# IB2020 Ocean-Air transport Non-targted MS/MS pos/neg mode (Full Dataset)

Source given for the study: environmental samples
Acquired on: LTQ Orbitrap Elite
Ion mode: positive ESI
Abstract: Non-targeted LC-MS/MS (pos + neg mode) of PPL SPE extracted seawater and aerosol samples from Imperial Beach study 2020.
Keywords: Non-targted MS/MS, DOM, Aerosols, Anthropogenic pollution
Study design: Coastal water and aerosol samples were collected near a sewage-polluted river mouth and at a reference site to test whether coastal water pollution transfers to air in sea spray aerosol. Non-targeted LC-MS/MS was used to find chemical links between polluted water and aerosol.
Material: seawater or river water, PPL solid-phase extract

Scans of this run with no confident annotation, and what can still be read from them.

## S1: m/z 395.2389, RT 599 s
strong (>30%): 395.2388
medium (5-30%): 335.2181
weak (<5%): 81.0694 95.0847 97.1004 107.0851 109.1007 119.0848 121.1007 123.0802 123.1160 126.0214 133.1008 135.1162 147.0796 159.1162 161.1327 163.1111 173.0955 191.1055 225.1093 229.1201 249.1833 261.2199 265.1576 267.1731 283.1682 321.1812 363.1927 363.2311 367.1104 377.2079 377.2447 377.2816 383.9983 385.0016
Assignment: Best ion formula, uncertain: C20H36NaO6+.

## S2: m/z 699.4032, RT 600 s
strong (>30%): 323.0847 [C10H21NaO8P+] 367.1105 [C12H25NaO9P+] 443.3315 [C23H48NaO6+] 487.3572 [C25H52NaO7+] 531.3830 [C27H56NaO8+] 699.4015 [C31H65NaO13P+ (precursor)]
medium (5-30%): 184.0722 217.1033 [C8H18NaO5+] 261.1293 [C10H22NaO6+] 279.0586 [C8H17NaO7P+] 324.0884 368.1146 411.1369 [C14H29NaO10P+] 444.3352 455.1631 [C16H33NaO11P+] 469.3476 [C25H50NaO6+] 488.3587 499.1891 [C18H37NaO12P+] 532.3867 571.3773 575.4102 [C29H60NaO9+] 593.3368 [C27H55NaO10P+] 619.4350 [C31H64NaO10+]
weak (<5%): 297.0688 305.1550 [C12H26NaO7+] 381.2970 [C23H41O4+] 399.3038 412.1376 425.3207 [C23H46NaO5+] 505.2878 [C23H47NaO8P+] 513.3754 [C29H53O7+] 549.3127 [C25H51NaO9P+] 557.3955 576.4138 620.4377 681.3942
Assignment: Best ion formula, uncertain: C31H65NaO13P+. This scan alone may not settle the call.
Structure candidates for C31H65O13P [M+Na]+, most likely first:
  CCCCCCCCCCCCCOCCOCCOCCOCCOCCOCCOCCOCCOCCOP(=O)(O)O, p=34%
  none of these, p=66%

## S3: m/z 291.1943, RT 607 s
strong (>30%): 249.1838 [C16H25O2+] 291.1942 [C18H27O3+ (precursor)]
medium (5-30%): 250.1870
Assignment: The ion is C18H27O3+. This scan alone may not settle the call.

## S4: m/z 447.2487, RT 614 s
strong (>30%): 136.9989 [C3H6O4P+] 155.0093 [C3H8O5P+] 193.0248 [C6H10O5P+] 311.2561 [C19H35O3+] 447.2474 [C22H40O7P+ (precursor)]
medium (5-30%): 69.0692 [C5H9+] 81.0692 [C6H9+] 83.0848 [C6H11+] 95.0847 [C7H11+] 97.1003 [C7H13+] 98.9833 [H4O4P+] 111.1159 [C8H15+] 121.1002 [C9H13+] 135.1159 [C10H15+] 211.0353 [C6H12O6P+] 237.2198 [C16H29O+] 312.2595
weak (<5%): 71.0849 107.0847 109.1003 123.1158 137.1314 149.1316 178.0252 219.2094 [C16H27+] 238.2229 293.2455
Assignment: Best ion formula, uncertain: C22H40O7P+. This scan alone may not settle the call.

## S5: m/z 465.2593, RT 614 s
strong (>30%): 89.0590 [C4H9O2+] 133.0851 [C6H13O3+]
medium (5-30%): 57.0693 [C4H9+] 71.0849 [C5H11+] 85.1004 [C6H13+] 130.0854 177.1112 [C8H17O4+] 225.1091 227.1987 [C14H27O2+] 265.1394 283.1740
weak (<5%): 107.0699 [C4H11O3+] 109.1004 151.0956 195.1209 239.1476
Assignment: Best ion formula, uncertain: C22H42O8P+. Another ion of the same compound would help confirm this.

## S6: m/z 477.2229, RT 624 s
strong (>30%): 279.0614 [C15H12NaO4+] 477.2221 [C27H34NaO6+ (precursor)]
medium (5-30%): 111.1161 [C8H15+] 280.0647 389.1705 [C23H26NaO4+]
weak (<5%): 69.0693 [C5H9+] 91.0536 171.0045 390.1739
Assignment: [M+Na]+ of C27H34O6; a weak lead is CC(C)C(=O)OCC(C)(C)C(OC(=O)c1ccccc1C(=O)OCc1ccccc1)C(C)C or something close to it. Likely class: Benzene and substituted derivatives.
Structure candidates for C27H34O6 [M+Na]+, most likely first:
  CC(C)C(=O)OCC(C)(C)C(OC(=O)c1ccccc1C(=O)OCc1ccccc1)C(C)C, p=56%
  CCCC(=O)OCC(C)(C)C(OC(=O)c1ccccc1C(=O)OCc1ccccc1)C(C)C, p=8%
  CC(C)C(=O)OC(C(C)C)C(C)(C)COC(=O)c1ccccc1C(=O)OCc1ccccc1 (in silico), p=3%
  none of these, p=33%

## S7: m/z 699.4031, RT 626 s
strong (>30%): 367.1109 [C12H25NaO9P+] 411.1368 [C14H29NaO10P+] 455.1631 [C16H33NaO11P+] 487.3577 [C25H52NaO7+] 531.3844 575.4095 [C29H60NaO9+] 699.4008 [C31H65NaO13P+ (precursor)]
medium (5-30%): 184.0723 323.0845 [C10H21NaO8P+] 425.3220 [C23H46NaO5+] 443.3314 [C23H48NaO6+] 513.3754 [C29H53O7+] 549.3135 [C25H51NaO9P+] 576.4092 637.3669 667.3745 [C30H61NaO12P+]
weak (<5%): 211.0924 261.1288 273.1290 [C11H22NaO6+] 279.0579 [C8H17NaO7P+] 305.1555 381.2928 399.3033 456.1653 469.3444 488.3587 499.1850 532.3828 557.3953 593.3322 619.4268
Assignment: Best ion formula, uncertain: C31H65NaO13P+. This scan alone may not settle the call.
Structure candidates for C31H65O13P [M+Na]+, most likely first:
  CCCCCCCCCCCCCOCCOCCOCCOCCOCCOCCOCCOCCOCCOP(=O)(O)O, p=34%
  none of these, p=66%

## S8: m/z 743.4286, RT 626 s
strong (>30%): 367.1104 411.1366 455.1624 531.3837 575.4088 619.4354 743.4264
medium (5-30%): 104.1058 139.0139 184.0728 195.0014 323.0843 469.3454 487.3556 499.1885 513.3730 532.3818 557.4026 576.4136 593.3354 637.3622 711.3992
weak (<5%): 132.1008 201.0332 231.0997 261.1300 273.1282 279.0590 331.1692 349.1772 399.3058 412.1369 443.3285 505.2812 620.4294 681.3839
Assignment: Losses from the precursor: CH4O to 711.3992. Small ions: 104.1058 C5H14NO+. Formula: undetermined. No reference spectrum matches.

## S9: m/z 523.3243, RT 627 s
strong (>30%): 437.2662 [C28H37O4+] 455.2768 [C28H39O5+]
medium (5-30%): 83.0485 [C5H7O+] 109.1005 [C8H13+] 127.0745 [C7H11O2+] 149.0950 [C10H13O+] 155.0694 [C8H11O3+] 245.1521 [C16H21O2+] 259.1682 [C17H23O2+] 299.1989 [C20H27O2+] 317.1730 [C19H25O4+] 323.1986 327.1928 345.2054 351.1938 365.2089 371.2200 383.2198 395.2551 [C26H35O3+] 399.3080 [C23H43O5+] 401.2305 405.2397 [C27H33O3+] 419.2557 [C28H35O3+] 423.2509 [C27H35O4+] 427.2820 [C27H39O4+] 443.3316 473.2876 [C28H41O6+] 491.2709
weak (<5%): 141.0902 [C8H13O2+] 153.0898 [C9H13O2+] 195.1000 [C11H15O3+] 273.1454 323.0854 355.2212 377.2459 [C26H33O2+] 409.2718 [C27H37O3+]
Assignment: C29H47O8+; most likely C29H46O8 as [M+H]+. No structure assigned.

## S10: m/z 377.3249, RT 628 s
strong (>30%): 89.0590 133.0852
medium (5-30%): 57.0700 [C4H9+] 71.0850 [C5H11+] 85.1006 [C6H13+] 107.0696 [C4H11O3+] 151.0957 [C6H15O4+] 177.1111 195.1218 [C8H19O5+]
weak (<5%): 97.1004 130.0853
Assignment: [M+H]+ of C21H44O5; a weak lead is 2-[2-[2-(2-tridecoxyethoxy)ethoxy]ethoxy]ethanol, CCCCCCCCCCCCCOCCOCCOCCOCCO or something close to it.
Structure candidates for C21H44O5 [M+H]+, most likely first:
  2-[2-[2-(2-tridecoxyethoxy)ethoxy]ethoxy]ethanol, CCCCCCCCCCCCCOCCOCCOCCOCCO, p=58%
  none of these, p=42%

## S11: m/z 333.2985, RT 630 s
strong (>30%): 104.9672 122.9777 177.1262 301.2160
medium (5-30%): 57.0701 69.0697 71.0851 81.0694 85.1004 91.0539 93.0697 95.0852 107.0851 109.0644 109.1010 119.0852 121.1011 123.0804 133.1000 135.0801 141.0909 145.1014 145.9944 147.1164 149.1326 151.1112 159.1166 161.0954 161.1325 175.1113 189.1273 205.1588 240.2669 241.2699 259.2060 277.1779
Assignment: Best ion formula, uncertain: C19H41O4+. This scan alone may not settle the call.

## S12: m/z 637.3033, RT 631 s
strong (>30%): 337.0225 393.0836 [C15H23O8P2+] 525.1762 [C25H35O8P2+] 581.2386 [C29H43O8P2+]
medium (5-30%): 66.9779 81.0690 [C6H9+] 93.0689 [C7H9+] 95.0843 [C7H11+] 133.1007 [C10H13+] 147.1154 [C11H15+] 149.0951 [C10H13O+] 184.0715 [C9H12O4+•] 239.0445 [C11H12O4P+] 242.9780 451.9962 455.1595 469.1106 518.3851 523.2928 [C32H44O4P+]
weak (<5%): 51.0405 62.0711 69.0694 [C5H9+] 83.9255 307.7741 377.3423
Assignment: Tentatively CC(C)(C)c1ccc(OP2(=O)OCC3(CO2)COP(=O)(Oc2ccc(C(C)(C)C)cc2C(C)(C)C)OC3)c(C(C)(C)C)c1 (C33H50O8P2, [M+H]+). This scan alone may not settle the call.
Structure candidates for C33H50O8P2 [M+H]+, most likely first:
  CC(C)(C)c1ccc(OP2(=O)OCC3(CO2)COP(=O)(Oc2ccc(C(C)(C)C)cc2C(C)(C)C)OC3)c(C(C)(C)C)c1, p=60%
  none of these, p=40%

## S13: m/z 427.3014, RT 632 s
strong (>30%): 427.2985 [C22H44NaO6+ (precursor)]
weak (<5%): 71.0852 [C5H11+] 85.1002 [C6H13+] 89.0591 95.0843 [C7H11+] 97.1006 [C7H13+] 109.1004 [C8H13+] 115.0382 [C5H7O3+] 121.1008 [C9H13+] 124.9990 133.0851 133.1004 [C10H13+] 187.0358 231.0627 409.3120
Assignment: [M+Na]+ of C22H44O6; a weak lead is 2-hexadecoxy-6-(hydroxymethyl)oxane-3,4,5-triol, CCCCCCCCCCCCCCCCOC1OC(CO)C(O)C(O)C1O or something close to it. This scan alone may not settle the call.
Structure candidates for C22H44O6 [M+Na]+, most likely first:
  2-hexadecoxy-6-(hydroxymethyl)oxane-3,4,5-triol, CCCCCCCCCCCCCCCCOC1OC(CO)C(O)C(O)C1O, p=64%
  none of these, p=36%

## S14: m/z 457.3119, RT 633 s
strong (>30%): 89.0588 [C4H9O2+] 109.1006 [C8H13+] 123.1160 [C9H15+] 124.9992 133.0856 [C6H13O3+] 135.1160 [C10H15+] 156.1373 157.1411 275.0871 398.2216 439.3170
medium (5-30%): 69.0697 [C5H9+] 71.0852 [C5H11+] 81.0693 [C6H9+] 83.0850 [C6H11+] 95.0848 [C7H11+] 97.1006 [C7H13+] 107.0849 [C8H11+] 117.0537 [C5H9O3+] 119.0850 [C9H11+] 121.1005 [C9H13+] 133.1005 [C10H13+] 135.0797 [C9H11O+] 137.1322 [C10H17+] 145.1007 [C11H13+] 147.1161 [C11H15+] 149.0950 [C10H13O+] 151.1110 [C10H15O+] 157.1009 [C12H13+] 159.1160 [C12H15+] 175.1116 177.1115 [C8H17O4+] 187.1107 [C13H15O+] 233.1522 [C15H21O2+] 299.2007 413.2984
Assignment: The ion is C23H46NaO7+. Another ion of the same compound would help confirm this.

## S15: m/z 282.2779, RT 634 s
strong (>30%): 247.2406 [C18H31+] 265.2510 [C18H33O+] 282.2774 [C18H36NO+ (precursor)]
medium (5-30%): 69.0693 [C5H9+] 81.0692 [C6H9+] 83.0848 [C6H11+] 95.0847 [C7H11+] 97.1004 [C7H13+] 100.0748 [C5H10NO+] 109.1004 [C8H13+] 111.0796 [C7H11O+] 111.1160 [C8H15+] 114.0905 [C6H12NO+] 121.1004 [C9H13+] 123.1160 [C9H15+] 125.0953 [C8H13O+] 128.1062 [C7H14NO+] 135.1159 [C10H15+] 139.1110 [C9H15O+] 142.1217 [C8H16NO+] 149.1316 [C11H17+] 156.1375 [C9H18NO+] 163.1472 177.1629
weak (<5%): 71.0849 [C5H11+] 85.1003 [C6H13+] 97.0641 [C6H9O+] 125.1317 [C9H17+] 153.1264 [C10H17O+] 167.1423 [C11H19O+] 170.1530 [C10H20NO+] 184.1685 [C11H22NO+] 191.1786 198.1839 [C12H24NO+] 212.1992 [C13H26NO+] 226.2153 [C14H28NO+]
Assignment: Tentatively the lipid FA 18:1 amide (C18H35NO, [M+H]+).

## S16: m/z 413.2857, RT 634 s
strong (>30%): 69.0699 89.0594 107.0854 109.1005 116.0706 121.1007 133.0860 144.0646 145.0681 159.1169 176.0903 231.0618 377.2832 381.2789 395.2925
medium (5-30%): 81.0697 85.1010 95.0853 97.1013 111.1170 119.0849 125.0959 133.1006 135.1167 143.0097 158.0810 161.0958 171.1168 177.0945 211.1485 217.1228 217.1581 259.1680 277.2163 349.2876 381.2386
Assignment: Small ions: 144.0646 C6H10NO3+, 133.1006 C10H13+, 121.1007 C9H13+, 119.0849 C9H11+, 109.1005 C8H13+, 95.0853 C7H11+, 89.0594 C4H9O2+, 85.1010 C6H13+, 81.0697 C6H9+, 69.0699 C5H9+. Often a marker: 89.0594 (polyethylene glycol unit); isomers are possible. Formula: undetermined. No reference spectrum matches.
